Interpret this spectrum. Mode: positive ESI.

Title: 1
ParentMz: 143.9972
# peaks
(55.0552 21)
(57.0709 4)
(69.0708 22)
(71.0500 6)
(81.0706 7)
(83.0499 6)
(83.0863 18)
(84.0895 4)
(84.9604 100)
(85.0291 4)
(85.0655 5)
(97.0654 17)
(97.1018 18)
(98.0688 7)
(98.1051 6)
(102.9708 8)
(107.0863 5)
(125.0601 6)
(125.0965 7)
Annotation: Not annotated. RT 510 s.

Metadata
Source given for the study: C57BL/6
MS platform: Q-Exactive
Study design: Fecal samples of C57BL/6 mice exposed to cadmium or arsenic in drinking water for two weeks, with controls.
Method: nanoLC Q-Exactive positive DDA
Project: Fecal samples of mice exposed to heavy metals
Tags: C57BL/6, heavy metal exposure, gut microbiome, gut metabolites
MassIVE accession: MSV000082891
